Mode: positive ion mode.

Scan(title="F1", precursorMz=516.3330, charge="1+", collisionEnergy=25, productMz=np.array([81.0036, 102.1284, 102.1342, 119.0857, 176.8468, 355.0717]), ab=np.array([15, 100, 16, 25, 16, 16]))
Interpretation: Small ions: 119.0857 C9H11+, 102.1284 C6H16N+. Candidate ion formulas, none certain: C30H46NO6+, score 0.18. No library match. Eluted at 20.0 min.

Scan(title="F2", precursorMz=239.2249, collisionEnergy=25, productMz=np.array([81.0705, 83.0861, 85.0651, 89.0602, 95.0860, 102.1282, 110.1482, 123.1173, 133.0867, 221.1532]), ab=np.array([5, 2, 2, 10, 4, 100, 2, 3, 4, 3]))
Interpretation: Small ions: 102.1282 C6H16N+. No formula scored well. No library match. Eluted at 20.1 min.

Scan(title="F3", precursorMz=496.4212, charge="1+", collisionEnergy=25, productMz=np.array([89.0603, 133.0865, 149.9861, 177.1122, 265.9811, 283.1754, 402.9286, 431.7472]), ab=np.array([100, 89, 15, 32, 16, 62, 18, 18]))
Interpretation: Ion C26H58NO7+, likely [M+NH4]+ of C26H54O7; structure open. (p = 0.89). Eluted at 20.1 min.
Possible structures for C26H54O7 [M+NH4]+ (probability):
- 3,6,9,12,15,18-Hexaoxadotriacontan-1-ol, CCCCCCCCCCCCCCOCCOCCOCCOCCOCCOCCO, p=0.30
- CCCCCCCCCCCCC(C)OCCOCCOCCOCCOCCOCCO (in silico), p=0.07
- other, p=0.63

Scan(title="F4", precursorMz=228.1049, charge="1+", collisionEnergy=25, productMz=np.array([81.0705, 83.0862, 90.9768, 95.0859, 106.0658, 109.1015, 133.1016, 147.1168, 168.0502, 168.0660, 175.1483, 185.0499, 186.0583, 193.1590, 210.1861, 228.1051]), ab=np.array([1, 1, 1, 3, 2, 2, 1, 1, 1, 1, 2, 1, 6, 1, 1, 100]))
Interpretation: Precursor loses C3H6 to 186.0583. Small ions: 133.1016 C10H13+, 109.1015 C8H13+, 106.0658 C7H8N+, 95.0859 C7H11+, 83.0862 C6H11+, 81.0705 C6H9+. No formula scored well. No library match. Eluted at 20.1 min.

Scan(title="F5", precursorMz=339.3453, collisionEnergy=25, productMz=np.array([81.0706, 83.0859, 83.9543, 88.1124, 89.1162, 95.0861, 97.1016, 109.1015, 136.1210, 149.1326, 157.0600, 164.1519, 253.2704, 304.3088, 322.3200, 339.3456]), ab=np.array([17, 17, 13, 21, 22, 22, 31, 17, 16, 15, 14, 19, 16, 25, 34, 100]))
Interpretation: The ion is C22H44NO+. The selected precursor is its M+1 isotope peak. Eluted at 20.2 min.

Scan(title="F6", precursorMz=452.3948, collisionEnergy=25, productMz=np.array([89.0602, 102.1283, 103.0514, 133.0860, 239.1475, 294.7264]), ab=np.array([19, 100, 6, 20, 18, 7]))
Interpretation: Best ion formula, uncertain: C24H54NO6+. (p = 0.85). Eluted at 20.3 min.

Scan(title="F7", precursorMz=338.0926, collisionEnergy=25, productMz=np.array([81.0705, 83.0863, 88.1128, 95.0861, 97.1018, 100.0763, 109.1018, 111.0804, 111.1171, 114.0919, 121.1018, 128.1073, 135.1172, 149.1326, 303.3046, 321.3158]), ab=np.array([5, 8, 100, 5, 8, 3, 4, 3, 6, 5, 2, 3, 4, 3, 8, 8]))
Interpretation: Small ions: 111.1171 C8H15+, 97.1018 C7H13+, 95.0861 C7H11+, 88.1128 C5H14N+, 83.0863 C6H11+, 81.0705 C6H9+. No formula scored well. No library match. The spectrum may be mixed. Eluted at 20.3 min.

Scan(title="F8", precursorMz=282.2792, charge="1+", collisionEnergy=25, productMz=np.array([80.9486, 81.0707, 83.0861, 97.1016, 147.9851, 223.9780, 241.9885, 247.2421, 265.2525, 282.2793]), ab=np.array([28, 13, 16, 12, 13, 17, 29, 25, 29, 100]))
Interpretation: The ion is C18H36NO+. Possibly formed in the source. Eluted at 20.3 min.

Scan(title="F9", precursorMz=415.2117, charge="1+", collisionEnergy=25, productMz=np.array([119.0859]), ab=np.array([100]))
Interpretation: Best ion formula, uncertain: C24H31O6+. (p = 0.65). Eluted at 20.3 min.
Peak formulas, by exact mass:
- 119.0859 C9H11+
Possible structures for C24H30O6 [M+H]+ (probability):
- Dimethyldibenzylidene sorbitol, Cc1ccc(C2OC3COC(c4ccc(C)c(C)c4)OC3C(C(O)CO)O2)cc1C, p=0.11
- CCc1ccc(C2OC3COC(c4ccc(CC)cc4)OC3C(C(O)CO)O2)cc1, p=0.07
- other, p=0.82

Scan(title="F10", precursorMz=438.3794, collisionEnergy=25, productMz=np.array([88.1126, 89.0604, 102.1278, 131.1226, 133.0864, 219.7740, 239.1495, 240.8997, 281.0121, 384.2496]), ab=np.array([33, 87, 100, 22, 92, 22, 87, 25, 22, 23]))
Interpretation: Best ion formula, uncertain: C23H52NO6+. (p = 0.86). Eluted at 20.3 min.
Peak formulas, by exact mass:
- 239.1495 C10H23O6+

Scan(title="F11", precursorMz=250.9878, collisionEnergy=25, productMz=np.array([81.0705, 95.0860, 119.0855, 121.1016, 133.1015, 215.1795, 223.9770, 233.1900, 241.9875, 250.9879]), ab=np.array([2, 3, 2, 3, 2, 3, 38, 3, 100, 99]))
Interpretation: Reads as inorganic or metal-containing ion. This scan alone may not settle the call. (p = 0.78). Eluted at 20.3 min.

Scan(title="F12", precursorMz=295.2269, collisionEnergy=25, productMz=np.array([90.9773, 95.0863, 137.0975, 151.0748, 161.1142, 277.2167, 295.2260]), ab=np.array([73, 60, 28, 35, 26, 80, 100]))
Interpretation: The ion is C18H31O3+. (p = 0.96) The spectrum may be mixed. Eluted at 20.4 min.
Peak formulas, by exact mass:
- 95.0863 C7H11+
- 137.0975 C9H13O+
- 277.2167 C18H29O2+ (H2O lost)
- 295.2260 C18H31O3+ (precursor)

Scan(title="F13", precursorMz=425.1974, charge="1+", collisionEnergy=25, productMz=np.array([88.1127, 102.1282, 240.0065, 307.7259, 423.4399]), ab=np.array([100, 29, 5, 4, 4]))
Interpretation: Small ions: 102.1282 C6H16N+, 88.1127 C5H14N+. Candidate ion formulas, none certain: C26H25N4O2+, score 0.26. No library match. Eluted at 20.4 min.

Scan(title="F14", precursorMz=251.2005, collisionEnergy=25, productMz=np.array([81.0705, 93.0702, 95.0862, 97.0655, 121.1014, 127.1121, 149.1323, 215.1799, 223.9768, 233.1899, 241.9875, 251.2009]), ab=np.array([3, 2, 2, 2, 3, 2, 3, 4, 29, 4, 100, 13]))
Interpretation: Best ion formula, uncertain: C16H27O2+. This scan alone may not settle the call. Some main peaks are unassigned, so the spectrum may be mixed. The spectrum may be mixed. Eluted at 20.4 min.

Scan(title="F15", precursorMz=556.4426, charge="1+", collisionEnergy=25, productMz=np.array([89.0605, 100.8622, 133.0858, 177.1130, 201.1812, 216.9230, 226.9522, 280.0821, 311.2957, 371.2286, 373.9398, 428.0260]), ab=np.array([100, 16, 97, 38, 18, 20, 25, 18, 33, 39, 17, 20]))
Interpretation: Likely Octaethylene glycol monododecyl ether, CCCCCCCCCCCCOCCOCCOCCOCCOCCOCCOCCOCCO or a close isomer (C28H58O9, [M+NH4]+). Likely class: Organooxygen compounds. (p = 0.71). Eluted at 20.4 min.
Peak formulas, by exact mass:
- 89.0605 C4H9O2+
- 133.0858 C6H13O3+
- 177.1130 C8H17O4+
- 371.2286 C16H35O9+
Possible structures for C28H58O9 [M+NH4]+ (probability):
- Octaethylene glycol monododecyl ether, CCCCCCCCCCCCOCCOCCOCCOCCOCCOCCOCCOCCO, p=0.71
- other, p=0.29

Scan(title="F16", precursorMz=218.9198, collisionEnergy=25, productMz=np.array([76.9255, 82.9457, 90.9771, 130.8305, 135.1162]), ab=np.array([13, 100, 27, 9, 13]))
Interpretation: Reads as inorganic or metal-containing ion. (p = 0.80). Eluted at 20.4 min.

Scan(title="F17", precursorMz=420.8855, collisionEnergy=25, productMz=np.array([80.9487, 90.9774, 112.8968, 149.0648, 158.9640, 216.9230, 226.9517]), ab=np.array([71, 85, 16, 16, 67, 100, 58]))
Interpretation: Reads as inorganic or metal-containing ion. (p = 0.80). Eluted at 20.5 min.

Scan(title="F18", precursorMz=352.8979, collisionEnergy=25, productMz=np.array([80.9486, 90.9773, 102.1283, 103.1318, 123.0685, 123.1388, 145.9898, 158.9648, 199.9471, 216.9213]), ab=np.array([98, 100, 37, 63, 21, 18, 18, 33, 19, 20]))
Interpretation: Probably not a sample metabolite as such: salt cluster ion, C4O4ClF6Na4+. (p = 0.81). Eluted at 20.5 min.

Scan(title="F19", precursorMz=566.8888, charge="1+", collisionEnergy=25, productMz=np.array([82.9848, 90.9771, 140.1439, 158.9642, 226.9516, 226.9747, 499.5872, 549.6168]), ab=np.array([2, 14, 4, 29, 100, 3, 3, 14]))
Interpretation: Reads as inorganic or metal-containing ion. (p = 0.80). Eluted at 20.5 min.

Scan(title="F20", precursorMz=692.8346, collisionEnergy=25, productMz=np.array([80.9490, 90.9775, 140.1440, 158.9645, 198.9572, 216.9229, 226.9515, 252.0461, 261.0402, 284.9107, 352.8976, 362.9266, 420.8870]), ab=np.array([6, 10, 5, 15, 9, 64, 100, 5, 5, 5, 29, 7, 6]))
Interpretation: Reads as inorganic or metal-containing ion. (p = 0.80). Eluted at 20.5 min.

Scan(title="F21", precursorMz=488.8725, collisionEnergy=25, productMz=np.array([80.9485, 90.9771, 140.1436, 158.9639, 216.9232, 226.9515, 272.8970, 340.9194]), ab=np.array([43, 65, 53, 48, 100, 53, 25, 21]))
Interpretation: Reads as inorganic or metal-containing ion. (p = 0.80). Eluted at 20.5 min.

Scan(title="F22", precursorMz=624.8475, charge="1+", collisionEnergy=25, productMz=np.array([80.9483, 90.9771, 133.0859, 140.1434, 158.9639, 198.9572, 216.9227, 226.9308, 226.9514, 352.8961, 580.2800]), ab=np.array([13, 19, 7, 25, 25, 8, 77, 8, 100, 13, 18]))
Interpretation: Reads as inorganic or metal-containing ion. (p = 0.80). Eluted at 20.5 min.

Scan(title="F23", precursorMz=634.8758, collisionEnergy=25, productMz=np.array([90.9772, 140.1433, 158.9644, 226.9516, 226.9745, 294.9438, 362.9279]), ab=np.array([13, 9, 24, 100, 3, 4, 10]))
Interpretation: Reads as inorganic or metal-containing ion. (p = 0.80). Eluted at 20.5 min.

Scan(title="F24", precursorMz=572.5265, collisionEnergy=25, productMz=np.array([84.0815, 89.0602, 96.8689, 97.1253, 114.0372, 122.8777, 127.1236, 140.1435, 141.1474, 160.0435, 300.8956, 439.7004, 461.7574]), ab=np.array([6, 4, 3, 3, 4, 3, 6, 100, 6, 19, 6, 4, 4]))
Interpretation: Small ions: 140.1435 C9H18N+, 127.1236 C7H15N2+, 84.0815 C5H10N+. Candidate ion formulas, none certain: C34H70NO5+, score 0.31. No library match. Eluted at 20.5 min.

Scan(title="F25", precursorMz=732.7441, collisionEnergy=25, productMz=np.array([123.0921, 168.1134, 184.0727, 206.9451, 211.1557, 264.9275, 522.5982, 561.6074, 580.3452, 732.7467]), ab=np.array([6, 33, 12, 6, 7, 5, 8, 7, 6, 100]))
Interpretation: Small ions: 168.1134 C8H14N3O+, 123.0921 C7H11N2+. No formula scored well. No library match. Eluted at 20.5 min.

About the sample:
Mass spectrometer: Thermo Q Exactive Orbitrap
Run type: pooled QC
Method: positive ion mode
Run details: chromatography: Reversed phase; ACQUITY UPLC CSH C18 (150 x 2.1mm,1.7um); sample source: Renal cancer cells (RCC4) Factor Value[Ion
Dataset: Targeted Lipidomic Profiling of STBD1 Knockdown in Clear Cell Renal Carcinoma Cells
